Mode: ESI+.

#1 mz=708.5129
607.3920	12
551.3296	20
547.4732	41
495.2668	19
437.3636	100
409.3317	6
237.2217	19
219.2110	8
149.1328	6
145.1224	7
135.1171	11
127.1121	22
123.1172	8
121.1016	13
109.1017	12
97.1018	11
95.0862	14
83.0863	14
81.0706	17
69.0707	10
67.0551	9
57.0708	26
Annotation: By mass alone: 149.1328 C11H17+, 145.1224 C8H17O2+, 135.1171 C10H15+, 127.1121 C8H15O+, 123.1172 C9H15+, 121.1016 C9H13+, 109.1017 C8H13+, 97.1018 C7H13+, 95.0862 C7H11+, 83.0863 C6H11+, 81.0706 C6H9+. Candidate ion formulas, none certain: C44H71NO4P+, score 0.09. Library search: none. The spectrum may be mixed. Elutes at 886 s. CE 27.5.

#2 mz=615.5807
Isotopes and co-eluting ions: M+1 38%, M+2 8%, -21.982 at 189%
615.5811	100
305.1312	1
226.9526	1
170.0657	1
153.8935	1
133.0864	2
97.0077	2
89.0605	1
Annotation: Composition C38H76N2NaO2+; not identified further. This ion alone may not settle the call. Elutes at 887 s. CE 27.5.

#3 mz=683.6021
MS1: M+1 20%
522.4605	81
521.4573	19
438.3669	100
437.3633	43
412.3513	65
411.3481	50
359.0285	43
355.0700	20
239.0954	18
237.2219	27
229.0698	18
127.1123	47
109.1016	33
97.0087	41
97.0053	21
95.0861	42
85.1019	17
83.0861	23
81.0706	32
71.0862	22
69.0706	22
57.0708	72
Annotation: Composition C41H80NO6+; not identified further. Likely class: Glycerolipids. What was isolated is the M+1 isotope of that ion. Confidence 0.97. Elutes at 888 s. CE 27.5.

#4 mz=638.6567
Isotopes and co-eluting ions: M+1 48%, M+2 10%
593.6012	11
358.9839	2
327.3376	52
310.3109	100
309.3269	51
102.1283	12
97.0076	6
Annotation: Precursor loses C2H7N to 593.6012. Candidate ion formulas, none certain: C40H84N3O2+, score 0.65. Assuming C40H84N3O2+: main product ions: 593.6012 C38H77N2O2+, 327.3376 C20H43N2O+, 310.3109 C20H40NO+, 309.3269 C20H41N2+, 102.1283 C6H16N+. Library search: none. Elutes at 889 s. CE 27.5.

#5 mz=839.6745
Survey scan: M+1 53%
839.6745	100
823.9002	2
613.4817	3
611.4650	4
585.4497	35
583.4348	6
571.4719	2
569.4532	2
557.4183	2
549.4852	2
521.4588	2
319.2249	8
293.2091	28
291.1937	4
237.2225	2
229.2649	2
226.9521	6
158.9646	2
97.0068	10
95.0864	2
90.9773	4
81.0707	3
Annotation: Ion formula probably C51H92NaO7+. Elutes at 891 s. CE 27.5.
Peaks:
  m/z 839.6745 C51H92NaO7+ precursor
  m/z 613.4817 C37H66NaO5+
  m/z 611.4650 C37H64NaO5+
  m/z 585.4497 C35H62NaO5+
  m/z 583.4348 C35H60NaO5+
  m/z 571.4719 C35H64NaO4+
  m/z 557.4183 C33H58NaO5+
  m/z 521.4588 C33H61O4+
  m/z 319.2249 C18H32NaO3+
  m/z 293.2091 C16H30NaO3+
  m/z 291.1937 C16H28NaO3+
  m/z 237.2225 C16H29O+
  m/z 95.0864 C7H11+
  m/z 81.0707 C6H9+

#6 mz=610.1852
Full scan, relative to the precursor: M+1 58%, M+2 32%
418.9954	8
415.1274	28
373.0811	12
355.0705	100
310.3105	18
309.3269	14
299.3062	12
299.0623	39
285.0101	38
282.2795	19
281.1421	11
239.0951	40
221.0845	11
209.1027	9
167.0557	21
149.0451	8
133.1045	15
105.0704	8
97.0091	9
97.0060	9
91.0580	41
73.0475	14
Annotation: Likely siloxane background ion. Confidence 0.95. Elutes at 891 s. CE 27.5.

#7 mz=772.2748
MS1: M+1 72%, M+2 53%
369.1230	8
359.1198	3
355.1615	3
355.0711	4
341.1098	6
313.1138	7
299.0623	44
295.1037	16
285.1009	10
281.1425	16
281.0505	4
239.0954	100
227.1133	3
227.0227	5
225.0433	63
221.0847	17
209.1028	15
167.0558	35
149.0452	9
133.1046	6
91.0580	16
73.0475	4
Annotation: Likely siloxane background ion. Confidence 0.95. Elutes at 892 s. CE 27.5.

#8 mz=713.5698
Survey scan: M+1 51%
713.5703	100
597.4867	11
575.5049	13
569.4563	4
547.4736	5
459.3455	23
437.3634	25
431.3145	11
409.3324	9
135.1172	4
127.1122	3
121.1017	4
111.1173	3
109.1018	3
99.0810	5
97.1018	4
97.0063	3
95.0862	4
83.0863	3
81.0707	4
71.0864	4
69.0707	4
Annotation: Ion C43H78NaO6+, likely [M+Na]+ of C43H78O6; structure open. Likely class: Glycerolipids. Confidence 0.87. Elutes at 892 s. CE 27.5.
Peaks:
  m/z 713.5703 C43H78NaO6+ precursor
  m/z 597.4867 C37H66NaO4+ (C6H12O2 lost)
  m/z 569.4563 C35H62NaO4+ (C8H16O2 lost)
  m/z 547.4736 C35H63O4+ (C8H15NaO2 lost)
  m/z 459.3455 C27H48NaO4+
  m/z 437.3634 C27H49O4+
  m/z 431.3145 C25H44NaO4+
  m/z 409.3324 C25H45O4+
  m/z 135.1172 C10H15+
  m/z 127.1122 C8H15O+
  m/z 121.1017 C9H13+
  m/z 111.1173 C8H15+
  m/z 109.1018 C8H13+
  m/z 99.0810 C6H11O+
  m/z 97.1018 C7H13+
  m/z 95.0862 C7H11+
  m/z 83.0863 C6H11+
  m/z 81.0707 C6H9+
  m/z 71.0864 C5H11+
  m/z 69.0707 C5H9+

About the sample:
Organism or sample type: Homo sapiens
MS platform: Thermo Q Exactive Orbitrap
Extract: hexane phase
Material: Adipocyte spheroids
Time: day 19
Treatment: adipogenic differentiation cocktail
Strain: TERT-hWA
Method: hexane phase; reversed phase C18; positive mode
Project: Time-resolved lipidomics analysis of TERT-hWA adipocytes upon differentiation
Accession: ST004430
